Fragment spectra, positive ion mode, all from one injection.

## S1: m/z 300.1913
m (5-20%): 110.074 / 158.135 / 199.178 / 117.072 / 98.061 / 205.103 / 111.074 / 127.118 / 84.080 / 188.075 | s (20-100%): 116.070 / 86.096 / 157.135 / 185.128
C14H26N3O4+; most likely C14H25N3O4 as [M+H]+. No structure assigned. A better scan would help confirm this. Retention time: 1.5 min.
Peaks:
- 84.080: C5H10N+
- 86.096: C5H12N+
- 116.070: C5H10NO2+
- 185.128: C9H17N2O2+

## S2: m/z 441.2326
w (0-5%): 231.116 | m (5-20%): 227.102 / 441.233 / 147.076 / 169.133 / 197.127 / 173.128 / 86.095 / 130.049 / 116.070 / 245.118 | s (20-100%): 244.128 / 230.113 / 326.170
C20H33N4O7+; most likely C20H32N4O7 as [M+H]+. No structure assigned. Retention time: 0.9 min.
Ranked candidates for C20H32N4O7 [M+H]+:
- CC(C)C(NC(=O)C1CCCN1)C(=O)NC(CCC(=O)O)C(=O)N1CCCC1C(=O)O (in silico), p=0.11
- none of these, p=0.89
Peaks:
- 86.095: C5H12N+
- 116.070: C5H10NO2+
- 147.076: C5H11N2O3+
- 169.133: C9H17N2O+
- 173.128: C8H17N2O2+
- 227.102: C10H15N2O4+
- 230.113: C9H16N3O4+
- 244.128: C10H18N3O4+
- 245.118: C15H17O3+
- 326.170: C15H24N3O5+
- 441.233: C20H33N4O7+ precursor

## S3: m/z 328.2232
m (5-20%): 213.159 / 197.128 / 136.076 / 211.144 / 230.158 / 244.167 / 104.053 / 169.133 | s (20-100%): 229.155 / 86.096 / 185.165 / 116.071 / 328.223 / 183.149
C16H30N3O4+; most likely C16H29N3O4 as [M+H]+. No structure assigned. A better scan would help confirm this. Retention time: 2.3 min.
Ranked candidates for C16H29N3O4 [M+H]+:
- Diprotin B, CC(C)CC(NC(=O)C1CCCN1C(=O)C(N)C(C)C)C(=O)O, p=0.40
- CCC(C)C(NC(=O)C1CCCN1C(=O)C(N)C(C)C)C(=O)O, p=0.25
- none of these, p=0.35
Peaks:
- 86.096: C5H12N+
- 116.071: C5H10NO2+
- 136.076: C8H10NO+
- 169.133: C9H17N2O+
- 183.149: C10H19N2O+
- 185.165: C10H21N2O+
- 197.128: C10H17N2O2+
- 211.144: C11H19N2O2+
- 213.159: C11H21N2O2+
- 229.155: C11H21N2O3+ (C5H9NO lost)
- 328.223: C16H30N3O4+ precursor

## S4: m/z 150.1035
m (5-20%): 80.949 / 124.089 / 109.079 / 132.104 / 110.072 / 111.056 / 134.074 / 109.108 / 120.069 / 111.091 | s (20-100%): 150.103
Tentative composition C8H12N3+. A better scan would help confirm this. Retention time: 8.8 min.

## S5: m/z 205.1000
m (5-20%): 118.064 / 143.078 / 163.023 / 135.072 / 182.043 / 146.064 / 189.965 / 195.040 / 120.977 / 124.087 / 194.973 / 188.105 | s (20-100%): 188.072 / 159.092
Precursor loses NH3 to 188.072. No confident formula. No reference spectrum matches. Retention time: 4.1 min.

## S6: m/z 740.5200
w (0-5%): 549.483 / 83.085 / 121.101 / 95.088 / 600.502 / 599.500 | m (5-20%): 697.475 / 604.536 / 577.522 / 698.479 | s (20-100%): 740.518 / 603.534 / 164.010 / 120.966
C39H76NNaO8P+; most likely C39H76NO8P as [M+Na]+. No structure assigned. A better scan would help confirm this. Retention time: 8.1 min.
Peaks:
- 83.085: C6H11+
- 121.101: C9H13+
- 577.522: C37H69O4+
- 599.500: C37H68NaO4+
- 600.502: C38H66NO4+
- 603.534: C37H72NaO4+
- 697.475: C37H71NaO8P+ (C2H5N lost)
- 740.518: C39H76NNaO8P+ precursor

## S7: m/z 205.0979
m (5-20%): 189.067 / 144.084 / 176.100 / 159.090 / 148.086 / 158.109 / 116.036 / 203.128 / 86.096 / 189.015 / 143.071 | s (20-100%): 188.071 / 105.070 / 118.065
C11H13N2O2+; most likely C11H12N2O2 as [M+H]+. No structure assigned. Retention time: 4.2 min.
Ranked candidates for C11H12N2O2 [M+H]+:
- Tryptophan, NC(Cc1c[nH]c2ccccc12)C(=O)O, p=0.16
- 2-(1H-indol-3-ylmethylamino)acetic acid, O=C(O)CNCc1c[nH]c2ccccc12, p=0.03
- none of these, p=0.81
Peaks:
- 105.070: C8H9+
- 116.036: C7H4N2+•
- 118.065: C8H8N+ (C3H5NO2 lost)
- 188.071: C11H10NO2+ (NH3 lost)

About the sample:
Organism or sample type: Escherichia coli
Acquired on: maXis 4G
Preparation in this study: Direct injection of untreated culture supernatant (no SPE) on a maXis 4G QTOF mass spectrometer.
Setting: American Gut bloom isolates
Material: culture supernatant
Extract: untreated, no SPE
Method: direct injection, maXis 4G
Dataset: AMG Bloom Attack untreated supernatant
Tags: bloom, bacteria, cultures
Accession: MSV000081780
